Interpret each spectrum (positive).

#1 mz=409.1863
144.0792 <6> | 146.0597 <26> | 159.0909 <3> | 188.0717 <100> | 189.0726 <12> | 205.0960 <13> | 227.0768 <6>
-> Composition C22H25N4O4+; not identified further. Eluted at 53 s.

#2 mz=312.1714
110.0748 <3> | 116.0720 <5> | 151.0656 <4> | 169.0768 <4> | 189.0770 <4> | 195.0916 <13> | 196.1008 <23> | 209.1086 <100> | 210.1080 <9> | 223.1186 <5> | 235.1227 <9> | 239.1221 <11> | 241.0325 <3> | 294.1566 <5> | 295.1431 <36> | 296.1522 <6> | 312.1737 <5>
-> C15H23FN3O3+; most likely C15H22FN3O3 as [M+H]+. No structure assigned. Estimated probability 0.73. Eluted at 147 s.
Annotated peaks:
- 151.0656: C8H8FN2+
- 196.1008: C10H13FN2O+•
- 209.1086: C11H14FN2O+
- 235.1227: C13H16FN2O+ (C2H7NO2 lost)
- 295.1431: C15H20FN2O3+ (NH3 lost)
- 312.1737: C15H23FN3O3+ precursor
Structure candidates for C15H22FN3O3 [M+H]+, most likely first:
- CC(=O)NCC(O)CNc1ccc(N2CCOCC2)c(F)c1, p=0.29
- CC(=O)OC(CN)CNc1ccc(N2CCOCC2)c(F)c1, p=0.25
- CC(=O)N(CC(O)CN)c1ccc(N2CCOCC2)c(F)c1, p=0.04
- other, p=0.42

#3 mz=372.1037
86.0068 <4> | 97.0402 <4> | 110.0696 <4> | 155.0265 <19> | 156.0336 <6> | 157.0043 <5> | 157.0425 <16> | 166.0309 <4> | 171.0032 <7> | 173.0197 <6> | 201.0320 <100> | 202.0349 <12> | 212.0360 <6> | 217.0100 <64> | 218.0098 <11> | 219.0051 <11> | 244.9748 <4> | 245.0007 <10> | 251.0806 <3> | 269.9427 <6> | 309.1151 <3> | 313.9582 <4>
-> Ion formula probably C15H22N3O4S2+. Estimated probability 0.58. Eluted at 155 s.
Annotated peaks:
- 155.0265: C6H7N2OS+
- 157.0425: C6H9N2OS+
- 171.0032: C6H7N2S2+
- 173.0197: C6H9N2S2+
- 212.0360: C9H10NO3S+
- 217.0100: C7H9N2O2S2+

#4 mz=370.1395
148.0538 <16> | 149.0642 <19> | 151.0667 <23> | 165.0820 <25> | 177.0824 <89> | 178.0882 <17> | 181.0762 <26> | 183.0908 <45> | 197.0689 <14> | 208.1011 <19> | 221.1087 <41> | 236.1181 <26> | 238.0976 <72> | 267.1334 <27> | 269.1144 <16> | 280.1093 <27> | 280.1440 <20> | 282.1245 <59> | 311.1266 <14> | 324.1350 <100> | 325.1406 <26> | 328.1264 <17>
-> Likely CC(=O)NCC1CN(c2ccc(N(CCO)CC(=O)O)c(F)c2)C(=O)O1 (C16H20FN3O6, [M+H]+). Estimated probability 0.73. Eluted at 158 s.
Annotated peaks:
- 151.0667: C8H8FN2+
- 165.0820: C9H10FN2+
- 177.0824: C10H10FN2+
- 183.0908: C12H11N2+
- 208.1011: C11H13FN2O+•
- 221.1087: C12H14FN2O+
- 238.0976: C11H13FN3O2+
- 280.1440: C14H19FN3O2+ (C2H2O4 lost)
- 282.1245: C13H17FN3O3+ (C3H4O3 lost)
- 324.1350: C15H19FN3O4+ (CH2O2 lost)
Structure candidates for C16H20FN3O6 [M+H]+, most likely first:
- CC(=O)NCC1CN(c2ccc(N(CCO)CC(=O)O)c(F)c2)C(=O)O1, p=0.73
- other, p=0.27

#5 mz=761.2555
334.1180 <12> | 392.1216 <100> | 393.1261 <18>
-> Likely CC(=O)NCC1CN(c2ccc(N(CCO)CC(=O)O)c(F)c2)C(=O)O1 (C16H20FN3O6, [2M+Na]+). Another ion of the same compound would help confirm this. Estimated probability 0.70. Eluted at 161 s.

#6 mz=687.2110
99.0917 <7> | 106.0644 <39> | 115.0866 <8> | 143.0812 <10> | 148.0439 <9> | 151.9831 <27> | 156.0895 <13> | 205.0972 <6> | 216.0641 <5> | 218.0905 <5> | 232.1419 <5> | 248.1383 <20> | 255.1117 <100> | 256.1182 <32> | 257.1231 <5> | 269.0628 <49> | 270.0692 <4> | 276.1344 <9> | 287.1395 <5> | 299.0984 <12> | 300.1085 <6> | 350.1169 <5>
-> By mass alone: 115.0866 C5H11N2O+, 106.0644 C7H8N+, 99.0917 C5H11N2+. Formula: undetermined. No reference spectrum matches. Eluted at 167 s.

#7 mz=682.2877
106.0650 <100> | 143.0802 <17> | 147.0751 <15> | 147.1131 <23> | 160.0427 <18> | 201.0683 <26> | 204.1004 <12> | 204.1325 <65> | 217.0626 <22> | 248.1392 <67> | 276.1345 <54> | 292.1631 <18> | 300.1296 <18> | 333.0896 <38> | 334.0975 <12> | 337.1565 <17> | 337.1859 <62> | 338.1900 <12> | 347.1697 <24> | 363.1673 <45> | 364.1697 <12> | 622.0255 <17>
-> By mass alone: 147.0751 C5H11N2O3+, 143.0802 C6H11N2O2+, 106.0650 C7H8N+. Formula: undetermined. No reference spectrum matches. Eluted at 169 s.

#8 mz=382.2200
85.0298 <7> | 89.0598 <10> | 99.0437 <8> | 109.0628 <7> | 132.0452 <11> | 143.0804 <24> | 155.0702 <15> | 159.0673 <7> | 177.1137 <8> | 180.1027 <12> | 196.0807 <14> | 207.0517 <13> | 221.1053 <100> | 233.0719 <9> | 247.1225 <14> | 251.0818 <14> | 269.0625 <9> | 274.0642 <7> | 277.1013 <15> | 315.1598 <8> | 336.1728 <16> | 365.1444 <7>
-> By mass alone: 155.0702 C8H11O3+, 143.0804 C6H11N2O2+, 89.0598 C4H9O2+. Formula: undetermined. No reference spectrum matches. Eluted at 215 s.

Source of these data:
Organism or sample type: Homo sapiens
Acquired on: maXis
Material: plasma
Data set: S aureus infection biomarkers
Keywords: GNPS, Metabolomics, plasma, human
